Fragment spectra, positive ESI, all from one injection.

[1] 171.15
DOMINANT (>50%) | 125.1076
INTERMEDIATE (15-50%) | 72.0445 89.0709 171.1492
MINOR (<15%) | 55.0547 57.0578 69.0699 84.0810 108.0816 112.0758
By mass alone: 125.1076 C7H13N2+, 112.0758 C6H10NO+, 89.0709 C3H9N2O+, 84.0810 C5H10N+, 72.0445 C3H6NO+, 55.0547 C4H7+. RT 198 s.

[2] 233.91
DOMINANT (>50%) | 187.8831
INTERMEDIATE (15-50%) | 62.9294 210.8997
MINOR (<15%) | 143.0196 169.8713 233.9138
Reads as inorganic or metal-containing ion. RT 201 s.

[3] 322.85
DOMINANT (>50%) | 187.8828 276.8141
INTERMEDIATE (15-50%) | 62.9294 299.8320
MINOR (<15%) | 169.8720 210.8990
Reads as inorganic or metal-containing ion. RT 208 s.

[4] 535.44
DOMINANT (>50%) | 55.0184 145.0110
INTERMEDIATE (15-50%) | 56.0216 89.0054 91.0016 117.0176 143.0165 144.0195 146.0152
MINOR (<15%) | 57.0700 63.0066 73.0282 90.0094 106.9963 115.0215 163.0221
By mass alone: 73.0282 C3H5O2+, 57.0700 C4H9+, 55.0184 C3H3O+. RT 197 s.

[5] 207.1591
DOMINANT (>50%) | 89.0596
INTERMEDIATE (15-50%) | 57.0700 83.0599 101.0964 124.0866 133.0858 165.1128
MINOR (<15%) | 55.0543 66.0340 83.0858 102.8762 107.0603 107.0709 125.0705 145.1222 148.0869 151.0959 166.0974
By mass alone: 148.0869 C8H10N3+, 133.0858 C6H13O3+, 124.0866 C6H10N3+, 107.0603 C6H7N2+, 101.0964 C6H13O+, 89.0596 C4H9O2+, 83.0599 C4H7N2+, 57.0700 C4H9+. RT 205 s.

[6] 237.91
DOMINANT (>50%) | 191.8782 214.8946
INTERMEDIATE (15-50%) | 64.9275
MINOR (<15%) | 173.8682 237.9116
Reads as inorganic or metal-containing ion. RT 204 s.

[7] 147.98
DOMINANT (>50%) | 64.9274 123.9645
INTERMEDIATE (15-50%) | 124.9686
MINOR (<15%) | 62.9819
Reads as inorganic or metal-containing ion. RT 198 s.

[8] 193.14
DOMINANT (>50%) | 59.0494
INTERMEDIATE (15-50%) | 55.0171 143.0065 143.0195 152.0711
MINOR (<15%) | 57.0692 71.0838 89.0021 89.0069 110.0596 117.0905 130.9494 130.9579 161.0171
Not annotated. RT 207 s.

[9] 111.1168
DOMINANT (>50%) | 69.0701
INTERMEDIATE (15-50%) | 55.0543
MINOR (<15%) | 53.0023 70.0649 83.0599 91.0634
By mass alone: 69.0701 C5H9+, 55.0543 C4H7+. RT 209 s.

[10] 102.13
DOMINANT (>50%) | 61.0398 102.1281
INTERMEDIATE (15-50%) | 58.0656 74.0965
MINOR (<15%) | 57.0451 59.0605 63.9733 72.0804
By mass alone: 58.0656 C3H8N+. RT 209 s.

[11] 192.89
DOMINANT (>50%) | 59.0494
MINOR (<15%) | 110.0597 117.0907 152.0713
Not annotated. RT 198 s.

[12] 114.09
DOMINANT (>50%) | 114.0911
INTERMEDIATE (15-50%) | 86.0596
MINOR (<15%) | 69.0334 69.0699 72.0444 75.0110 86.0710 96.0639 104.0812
By mass alone: 86.0710 C3H8N3+, 86.0596 C4H8NO+, 72.0444 C3H6NO+, 69.0699 C5H9+, 69.0334 C4H5O+. RT 207 s.

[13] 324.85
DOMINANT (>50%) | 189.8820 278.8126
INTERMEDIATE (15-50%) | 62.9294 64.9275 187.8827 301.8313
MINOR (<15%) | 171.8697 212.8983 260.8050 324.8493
Reads as inorganic or metal-containing ion. RT 207 s.

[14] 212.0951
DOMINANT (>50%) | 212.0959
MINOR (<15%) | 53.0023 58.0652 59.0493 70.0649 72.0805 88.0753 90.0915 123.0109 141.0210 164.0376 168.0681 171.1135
By mass alone: 90.0915 C4H12NO+, 88.0753 C4H10NO+, 72.0805 C4H10N+, 70.0649 C4H8N+, 59.0493 C3H7O+, 58.0652 C3H8N+. RT 204 s.

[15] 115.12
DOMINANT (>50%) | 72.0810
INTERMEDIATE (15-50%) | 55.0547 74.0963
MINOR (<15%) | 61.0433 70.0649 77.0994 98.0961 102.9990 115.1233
No annotation. RT 200 s.

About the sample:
Sample origin: Homo sapiens
Instrument: Q Exactive
Study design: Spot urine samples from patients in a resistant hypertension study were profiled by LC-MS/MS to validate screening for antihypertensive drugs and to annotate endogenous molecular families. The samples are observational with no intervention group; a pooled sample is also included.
Sample metadata: method: pHILIC, Q Exactive, positive mode MS/MS; extract: chloroform/methanol/water (1:3:1); smoking: NonSmoker; clinical group: resistant hypertension patients; material: urine
Study: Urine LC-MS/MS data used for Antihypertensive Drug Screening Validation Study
